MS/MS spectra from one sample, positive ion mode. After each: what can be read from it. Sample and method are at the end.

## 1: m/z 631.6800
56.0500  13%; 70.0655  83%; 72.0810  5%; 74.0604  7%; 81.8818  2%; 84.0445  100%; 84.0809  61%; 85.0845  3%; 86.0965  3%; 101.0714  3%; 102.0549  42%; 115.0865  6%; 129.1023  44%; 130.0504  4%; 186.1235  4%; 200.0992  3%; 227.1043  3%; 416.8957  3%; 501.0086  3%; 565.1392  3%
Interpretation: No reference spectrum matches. No formula scored well. Small ions: 129.1023 C6H13N2O+, 115.0865 C5H11N2O+, 102.0549 C4H8NO2+, 84.0809 C5H10N+, 84.0445 C4H6NO+, 74.0604 C3H8NO+, 70.0655 C4H8N+, 56.0500 C3H6N+. RT 182 s.

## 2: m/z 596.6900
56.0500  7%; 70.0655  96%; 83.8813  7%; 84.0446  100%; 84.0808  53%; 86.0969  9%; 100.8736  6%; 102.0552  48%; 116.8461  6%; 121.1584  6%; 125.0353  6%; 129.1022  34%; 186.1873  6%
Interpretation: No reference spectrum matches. No formula scored well. Small ions: 129.1022 C6H13N2O+, 102.0552 C4H8NO2+, 86.0969 C5H12N+, 84.0808 C5H10N+, 84.0446 C4H6NO+, 70.0655 C4H8N+, 56.0500 C3H6N+. RT 182 s.

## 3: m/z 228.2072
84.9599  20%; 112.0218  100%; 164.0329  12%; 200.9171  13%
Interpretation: Best ion formula, uncertain: C12H26N3O+. A better scan would help confirm this. RT 202 s.

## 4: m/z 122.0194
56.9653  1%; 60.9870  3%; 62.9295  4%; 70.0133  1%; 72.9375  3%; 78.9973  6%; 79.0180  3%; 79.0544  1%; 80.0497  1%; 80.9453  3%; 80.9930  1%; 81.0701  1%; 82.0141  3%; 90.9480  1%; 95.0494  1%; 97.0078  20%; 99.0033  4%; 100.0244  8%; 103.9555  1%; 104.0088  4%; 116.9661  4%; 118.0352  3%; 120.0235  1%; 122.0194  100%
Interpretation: Probably not a sample metabolite as such: magnesium adduct ion, MgC3H7O2Na+. A better scan would help confirm this. RT 210 s.

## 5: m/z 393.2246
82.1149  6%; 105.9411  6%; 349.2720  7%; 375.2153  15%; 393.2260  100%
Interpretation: Ion C20H34NaO6+, likely [M+Na]+ of C20H34O6; structure open. RT 232 s.

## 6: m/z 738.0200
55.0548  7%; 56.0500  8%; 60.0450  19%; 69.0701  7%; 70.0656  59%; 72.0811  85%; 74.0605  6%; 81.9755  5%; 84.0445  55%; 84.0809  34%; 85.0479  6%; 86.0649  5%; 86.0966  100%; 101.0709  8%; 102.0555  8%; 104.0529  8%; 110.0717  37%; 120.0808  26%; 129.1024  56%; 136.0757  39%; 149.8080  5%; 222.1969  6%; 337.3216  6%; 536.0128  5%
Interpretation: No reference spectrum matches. No formula scored well. Small ions: 136.0757 C8H10NO+, 129.1024 C6H13N2O+, 120.0808 C8H10N+, 110.0717 C5H8N3+, 102.0555 C4H8NO2+, 101.0709 C4H9N2O+, 86.0966 C5H12N+, 84.0809 C5H10N+, 84.0445 C4H6NO+, 74.0605 C3H8NO+, 72.0811 C4H10N+, 70.0656 C4H8N+, 69.0701 C5H9+, 60.0450 C2H6NO+, 56.0500 C3H6N+, 55.0548 C4H7+. RT 239 s.

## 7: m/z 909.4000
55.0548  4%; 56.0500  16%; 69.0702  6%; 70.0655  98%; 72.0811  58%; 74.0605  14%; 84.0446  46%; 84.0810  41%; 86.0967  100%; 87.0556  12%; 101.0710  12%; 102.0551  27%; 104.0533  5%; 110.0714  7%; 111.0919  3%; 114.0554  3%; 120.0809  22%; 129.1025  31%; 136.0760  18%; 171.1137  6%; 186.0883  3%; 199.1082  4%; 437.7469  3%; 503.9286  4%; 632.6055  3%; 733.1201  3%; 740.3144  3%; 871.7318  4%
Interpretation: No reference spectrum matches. No formula scored well. Small ions: 136.0760 C8H10NO+, 129.1025 C6H13N2O+, 120.0809 C8H10N+, 110.0714 C5H8N3+, 102.0551 C4H8NO2+, 101.0710 C4H9N2O+, 87.0556 C3H7N2O+, 86.0967 C5H12N+, 84.0810 C5H10N+, 84.0446 C4H6NO+, 74.0605 C3H8NO+, 72.0811 C4H10N+, 70.0655 C4H8N+, 69.0702 C5H9+, 56.0500 C3H6N+. RT 253 s.

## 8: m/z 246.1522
55.0184  7% <C3H3O+>; 55.0548  13% <C4H7+>; 57.0704  11% <C4H9+ (piece *CCCC)>; 58.9955  23% <C2H3S+>; 67.0546  29% <C5H7+>; 69.0703  34% <C5H9+>; 76.0218  22% <C2H6NS+>; 81.0701  55% <C6H9+>; 83.0857  21% <C6H11+>; 86.9901  19% <C3H3OS+>; 87.0265  48% <C4H7S+>; 88.0214  4% <C3H6NS+>; 88.0394  6% <C3H6NO2+>; 88.0758  5% <C4H10NO+>; 97.1014  5% <C7H13+>; 99.0264  4%; 101.0421  23% <C5H9S+>; 105.0006  12% <C3H5O2S+>; 115.0575  4%; 116.0530  14% <C5H10NS+>; 123.1169  14% <C9H15+>; 142.1592  100% <C9H20N+>; 157.1048  8% <C9H17S+ loss of C3H7NO2>; 183.1205  5% <C11H19S+ loss of CH5NO2>; 200.1468  43% <C11H22NS+ loss of CH2O2>; 229.1259  94% <C12H21O2S+ loss of NH3>; 230.1295  6%; 246.1524  84% <C12H24NO2S+ (precursor)>
Interpretation: [M+H]+ of C12H23NO2S, probably 2-octyl-1,3-thiazolidine-4-carboxylic acid, CCCCCCCCC1NC(C(=O)O)CS1. Likely class: Carboxylic acids and derivatives. RT 261 s.
Ranked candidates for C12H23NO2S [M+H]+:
2-octyl-1,3-thiazolidine-4-carboxylic acid, CCCCCCCCC1NC(C(=O)O)CS1: 0.70
something else: 0.30

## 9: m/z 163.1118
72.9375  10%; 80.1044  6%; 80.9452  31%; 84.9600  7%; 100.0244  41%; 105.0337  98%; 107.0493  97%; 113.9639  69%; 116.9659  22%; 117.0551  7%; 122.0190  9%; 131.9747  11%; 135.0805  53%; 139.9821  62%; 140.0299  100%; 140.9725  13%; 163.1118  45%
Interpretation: The ion is C11H15O+. RT 262 s.

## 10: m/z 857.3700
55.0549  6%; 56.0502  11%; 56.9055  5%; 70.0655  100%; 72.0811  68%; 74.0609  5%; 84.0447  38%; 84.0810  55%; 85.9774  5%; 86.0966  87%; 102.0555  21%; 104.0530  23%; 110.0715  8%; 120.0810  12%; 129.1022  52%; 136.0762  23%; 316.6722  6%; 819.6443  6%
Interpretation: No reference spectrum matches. No formula scored well. Small ions: 136.0762 C8H10NO+, 129.1022 C6H13N2O+, 120.0810 C8H10N+, 110.0715 C5H8N3+, 102.0555 C4H8NO2+, 86.0966 C5H12N+, 84.0810 C5H10N+, 84.0447 C4H6NO+, 72.0811 C4H10N+, 70.0655 C4H8N+. RT 264 s.

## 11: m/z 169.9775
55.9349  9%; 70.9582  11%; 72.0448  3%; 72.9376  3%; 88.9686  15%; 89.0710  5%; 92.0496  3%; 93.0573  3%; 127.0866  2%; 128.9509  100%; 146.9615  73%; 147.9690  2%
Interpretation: Reads as inorganic or metal-containing ion. RT 265 s.

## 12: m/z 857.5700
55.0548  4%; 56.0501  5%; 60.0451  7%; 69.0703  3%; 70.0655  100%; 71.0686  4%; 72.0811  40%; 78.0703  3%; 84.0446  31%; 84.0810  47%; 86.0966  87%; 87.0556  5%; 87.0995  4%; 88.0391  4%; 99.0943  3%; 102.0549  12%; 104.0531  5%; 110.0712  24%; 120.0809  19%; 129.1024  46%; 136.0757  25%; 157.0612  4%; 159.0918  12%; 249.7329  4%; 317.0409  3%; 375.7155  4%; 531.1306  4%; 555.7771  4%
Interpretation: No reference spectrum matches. No formula scored well. Small ions: 159.0918 C10H11N2+, 136.0757 C8H10NO+, 129.1024 C6H13N2O+, 120.0809 C8H10N+, 110.0712 C5H8N3+, 102.0549 C4H8NO2+, 87.0556 C3H7N2O+, 86.0966 C5H12N+, 84.0810 C5H10N+, 84.0446 C4H6NO+, 72.0811 C4H10N+, 70.0655 C4H8N+, 56.0501 C3H6N+. RT 266 s.

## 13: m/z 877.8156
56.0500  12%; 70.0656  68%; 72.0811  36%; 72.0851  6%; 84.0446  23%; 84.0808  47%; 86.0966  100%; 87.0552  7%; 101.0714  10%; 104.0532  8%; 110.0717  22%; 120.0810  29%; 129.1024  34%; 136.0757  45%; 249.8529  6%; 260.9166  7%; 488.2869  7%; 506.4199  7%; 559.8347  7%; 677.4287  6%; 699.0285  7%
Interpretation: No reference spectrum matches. No formula scored well. Small ions: 136.0757 C8H10NO+, 129.1024 C6H13N2O+, 120.0810 C8H10N+, 110.0717 C5H8N3+, 101.0714 C4H9N2O+, 87.0552 C3H7N2O+, 86.0966 C5H12N+, 84.0808 C5H10N+, 84.0446 C4H6NO+, 72.0811 C4H10N+, 70.0656 C4H8N+, 56.0500 C3H6N+. RT 267 s.

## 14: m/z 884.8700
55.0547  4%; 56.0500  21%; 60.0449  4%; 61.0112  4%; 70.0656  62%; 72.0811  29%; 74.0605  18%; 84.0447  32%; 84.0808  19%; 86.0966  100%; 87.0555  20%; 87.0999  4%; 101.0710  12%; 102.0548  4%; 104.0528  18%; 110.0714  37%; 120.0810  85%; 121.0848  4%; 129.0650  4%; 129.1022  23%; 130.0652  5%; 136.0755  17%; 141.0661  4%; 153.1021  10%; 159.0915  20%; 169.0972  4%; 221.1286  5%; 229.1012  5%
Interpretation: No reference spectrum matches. No formula scored well. Small ions: 159.0915 C10H11N2+, 153.1021 C8H13N2O+, 136.0755 C8H10NO+, 129.1022 C6H13N2O+, 120.0810 C8H10N+, 110.0714 C5H8N3+, 101.0710 C4H9N2O+, 87.0555 C3H7N2O+, 86.0966 C5H12N+, 84.0808 C5H10N+, 84.0447 C4H6NO+, 74.0605 C3H8NO+, 72.0811 C4H10N+, 70.0656 C4H8N+, 56.0500 C3H6N+. RT 268 s.

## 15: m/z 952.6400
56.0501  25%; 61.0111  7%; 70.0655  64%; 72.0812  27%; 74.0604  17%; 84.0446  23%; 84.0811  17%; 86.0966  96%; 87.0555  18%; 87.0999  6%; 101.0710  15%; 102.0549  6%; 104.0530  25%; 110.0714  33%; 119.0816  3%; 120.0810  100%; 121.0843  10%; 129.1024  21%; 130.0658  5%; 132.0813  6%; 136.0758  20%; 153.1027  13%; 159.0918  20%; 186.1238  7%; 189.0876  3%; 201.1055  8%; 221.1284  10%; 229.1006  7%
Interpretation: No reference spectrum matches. No formula scored well. Small ions: 159.0918 C10H11N2+, 153.1027 C8H13N2O+, 136.0758 C8H10NO+, 132.0813 C9H10N+, 129.1024 C6H13N2O+, 120.0810 C8H10N+, 110.0714 C5H8N3+, 102.0549 C4H8NO2+, 101.0710 C4H9N2O+, 87.0555 C3H7N2O+, 86.0966 C5H12N+, 84.0811 C5H10N+, 84.0446 C4H6NO+, 74.0604 C3H8NO+, 72.0812 C4H10N+, 70.0655 C4H8N+, 56.0501 C3H6N+. RT 270 s.

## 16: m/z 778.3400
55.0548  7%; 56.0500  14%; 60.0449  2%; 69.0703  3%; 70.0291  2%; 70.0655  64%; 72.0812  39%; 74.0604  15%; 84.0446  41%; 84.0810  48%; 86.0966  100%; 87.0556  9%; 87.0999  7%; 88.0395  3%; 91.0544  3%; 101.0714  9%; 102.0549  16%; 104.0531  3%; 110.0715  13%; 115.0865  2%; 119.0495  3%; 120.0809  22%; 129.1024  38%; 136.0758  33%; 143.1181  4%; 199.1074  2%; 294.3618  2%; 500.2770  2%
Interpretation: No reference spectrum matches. No formula scored well. Small ions: 136.0758 C8H10NO+, 129.1024 C6H13N2O+, 120.0809 C8H10N+, 110.0715 C5H8N3+, 102.0549 C4H8NO2+, 101.0714 C4H9N2O+, 87.0556 C3H7N2O+, 86.0966 C5H12N+, 84.0810 C5H10N+, 84.0446 C4H6NO+, 74.0604 C3H8NO+, 72.0812 C4H10N+, 70.0655 C4H8N+, 56.0500 C3H6N+, 55.0548 C4H7+. RT 272 s.

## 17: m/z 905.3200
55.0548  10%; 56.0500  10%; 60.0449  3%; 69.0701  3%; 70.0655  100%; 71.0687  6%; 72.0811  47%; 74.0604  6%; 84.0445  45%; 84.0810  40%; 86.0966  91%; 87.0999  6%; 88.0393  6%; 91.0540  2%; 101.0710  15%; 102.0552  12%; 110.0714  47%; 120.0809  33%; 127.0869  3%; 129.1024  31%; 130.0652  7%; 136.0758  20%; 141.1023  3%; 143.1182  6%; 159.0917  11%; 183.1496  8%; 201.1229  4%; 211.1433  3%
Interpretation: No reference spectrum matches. No formula scored well. Small ions: 159.0917 C10H11N2+, 143.1182 C7H15N2O+, 136.0758 C8H10NO+, 130.0652 C9H8N+, 129.1024 C6H13N2O+, 120.0809 C8H10N+, 110.0714 C5H8N3+, 102.0552 C4H8NO2+, 101.0710 C4H9N2O+, 88.0393 C3H6NO2+, 86.0966 C5H12N+, 84.0810 C5H10N+, 84.0445 C4H6NO+, 74.0604 C3H8NO+, 72.0811 C4H10N+, 70.0655 C4H8N+, 56.0500 C3H6N+, 55.0548 C4H7+. RT 280 s.

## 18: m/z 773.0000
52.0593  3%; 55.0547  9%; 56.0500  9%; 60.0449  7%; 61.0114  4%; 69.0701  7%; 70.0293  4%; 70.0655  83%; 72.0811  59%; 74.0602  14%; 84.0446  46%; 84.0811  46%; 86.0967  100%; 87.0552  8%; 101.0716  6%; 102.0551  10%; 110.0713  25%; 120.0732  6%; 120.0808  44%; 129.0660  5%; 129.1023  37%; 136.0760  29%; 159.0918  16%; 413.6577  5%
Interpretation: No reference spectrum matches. No formula scored well. Small ions: 159.0918 C10H11N2+, 136.0760 C8H10NO+, 129.1023 C6H13N2O+, 120.0808 C8H10N+, 110.0713 C5H8N3+, 102.0551 C4H8NO2+, 101.0716 C4H9N2O+, 87.0552 C3H7N2O+, 86.0967 C5H12N+, 84.0811 C5H10N+, 84.0446 C4H6NO+, 74.0602 C3H8NO+, 72.0811 C4H10N+, 70.0655 C4H8N+, 69.0701 C5H9+, 60.0449 C2H6NO+, 56.0500 C3H6N+, 55.0547 C4H7+. RT 280 s.

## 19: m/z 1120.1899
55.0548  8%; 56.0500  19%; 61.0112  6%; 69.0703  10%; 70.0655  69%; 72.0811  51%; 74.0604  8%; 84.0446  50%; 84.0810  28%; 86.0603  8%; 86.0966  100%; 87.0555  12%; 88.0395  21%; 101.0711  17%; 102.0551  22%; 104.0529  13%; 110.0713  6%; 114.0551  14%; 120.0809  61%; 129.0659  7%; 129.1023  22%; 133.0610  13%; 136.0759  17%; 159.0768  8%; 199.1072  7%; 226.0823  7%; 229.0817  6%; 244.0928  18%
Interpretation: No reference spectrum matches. No formula scored well. Small ions: 159.0768 C6H11N2O3+, 136.0759 C8H10NO+, 129.1023 C6H13N2O+, 129.0659 C5H9N2O2+, 120.0809 C8H10N+, 114.0551 C5H8NO2+, 110.0713 C5H8N3+, 102.0551 C4H8NO2+, 101.0711 C4H9N2O+, 88.0395 C3H6NO2+, 87.0555 C3H7N2O+, 86.0966 C5H12N+, 86.0603 C4H8NO+, 84.0810 C5H10N+, 84.0446 C4H6NO+, 74.0604 C3H8NO+, 72.0811 C4H10N+, 70.0655 C4H8N+, 69.0703 C5H9+, 56.0500 C3H6N+, 55.0548 C4H7+. RT 290 s.

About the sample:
Species: Mus musculus
Instrument: Q Exactive
Preparation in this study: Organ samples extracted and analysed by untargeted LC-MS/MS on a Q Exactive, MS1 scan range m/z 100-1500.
Sample metadata: sex: female
Data set: ABX 3D Mouse Plates 22-28
